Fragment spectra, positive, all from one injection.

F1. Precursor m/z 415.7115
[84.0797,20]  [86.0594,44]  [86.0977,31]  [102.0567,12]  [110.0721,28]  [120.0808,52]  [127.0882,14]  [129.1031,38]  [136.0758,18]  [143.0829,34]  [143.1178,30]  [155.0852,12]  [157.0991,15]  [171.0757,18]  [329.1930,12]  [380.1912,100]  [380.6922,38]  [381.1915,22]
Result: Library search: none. Formula: undetermined. Small ions: 155.0852 C12H11+, 129.1031 C6H13N2O+, 120.0808 C8H10N+, 86.0594 C4H8NO+, 84.0797 C5H10N+. Commonly read as 120.0808 (phenylalanine immonium), 84.0797 (lysine or pipecolate immonium), though other structures fit. Elutes at 131 s.

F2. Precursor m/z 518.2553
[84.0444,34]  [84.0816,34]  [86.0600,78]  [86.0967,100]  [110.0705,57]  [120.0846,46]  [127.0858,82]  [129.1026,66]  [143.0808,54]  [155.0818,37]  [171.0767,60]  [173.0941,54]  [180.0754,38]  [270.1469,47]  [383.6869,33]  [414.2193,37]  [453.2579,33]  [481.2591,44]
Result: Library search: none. Formula: undetermined. Small ions: 143.0808 C6H11N2O2+, 129.1026 C6H13N2O+, 86.0967 C5H12N+, 86.0600 C4H8NO+, 84.0816 C5H10N+, 84.0444 C4H6NO+. Commonly read as 86.0967 (leucine or isoleucine immonium), 84.0816 (lysine or pipecolate immonium), 84.0444 (glutamate or glutamine fragment), though other structures fit. Elutes at 136 s.

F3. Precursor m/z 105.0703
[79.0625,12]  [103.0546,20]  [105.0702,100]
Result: The ion is C8H9+. This scan alone may not settle the call. Elutes at 178 s.

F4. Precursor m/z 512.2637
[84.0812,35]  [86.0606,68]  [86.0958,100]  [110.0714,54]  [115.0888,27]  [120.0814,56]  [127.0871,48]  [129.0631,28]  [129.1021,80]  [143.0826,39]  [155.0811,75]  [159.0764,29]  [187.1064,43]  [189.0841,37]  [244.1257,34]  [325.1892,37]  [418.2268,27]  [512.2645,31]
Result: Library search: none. Formula: undetermined. Small ions: 127.0871 C6H11N2O+, 120.0814 C8H10N+, 86.0958 C5H12N+, 86.0606 C4H8NO+, 84.0812 C5H10N+. Commonly read as 120.0814 (phenylalanine immonium), 86.0958 (leucine or isoleucine immonium), 84.0812 (lysine or pipecolate immonium), though other structures fit. Elutes at 134 s.

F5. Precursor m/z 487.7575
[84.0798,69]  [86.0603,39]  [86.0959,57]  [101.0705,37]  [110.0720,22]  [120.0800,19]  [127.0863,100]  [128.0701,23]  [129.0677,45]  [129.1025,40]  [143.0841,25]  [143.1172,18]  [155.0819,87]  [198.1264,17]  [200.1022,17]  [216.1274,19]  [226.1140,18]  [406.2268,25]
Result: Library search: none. Formula: undetermined. Small ions: 129.1025 C6H13N2O+, 120.0800 C8H10N+, 101.0705 C4H9N2O+, 86.0959 C5H12N+, 86.0603 C4H8NO+, 84.0798 C5H10N+. Commonly read as 120.0800 (phenylalanine immonium), 86.0959 (leucine or isoleucine immonium), 84.0798 (lysine or pipecolate immonium), though other structures fit. Elutes at 134 s.

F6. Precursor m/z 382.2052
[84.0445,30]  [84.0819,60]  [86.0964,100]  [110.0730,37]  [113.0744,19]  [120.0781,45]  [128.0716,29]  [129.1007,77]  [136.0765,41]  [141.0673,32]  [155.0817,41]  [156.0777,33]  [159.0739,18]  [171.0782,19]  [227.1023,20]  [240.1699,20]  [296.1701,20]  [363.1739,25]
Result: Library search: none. Formula: undetermined. Small ions: 136.0765 C8H10NO+, 86.0964 C5H12N+, 84.0445 C4H6NO+. Commonly read as 136.0765 (tyrosine immonium), 86.0964 (leucine or isoleucine immonium), 84.0445 (glutamate or glutamine fragment), though other structures fit. Elutes at 138 s.

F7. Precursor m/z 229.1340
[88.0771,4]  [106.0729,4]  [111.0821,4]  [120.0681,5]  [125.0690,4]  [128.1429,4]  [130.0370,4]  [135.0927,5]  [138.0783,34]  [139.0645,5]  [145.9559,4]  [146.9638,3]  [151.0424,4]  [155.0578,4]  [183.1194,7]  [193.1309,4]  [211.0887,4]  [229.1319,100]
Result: Tentative composition C14H17N2O+. Elutes at 177 s.

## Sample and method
Source given for the study: Homo sapiens
Acquired on: maXis
Setting: anaerobic
Strain: Prevotella bivia DNF00188
Extract: SPE, 100% methanol elution
Material: culture supernatant
Medium: reinforced clostridial medium
Method: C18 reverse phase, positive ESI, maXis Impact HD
Dataset: HMP cultures full set
Tags: bacteria, cultures, gut
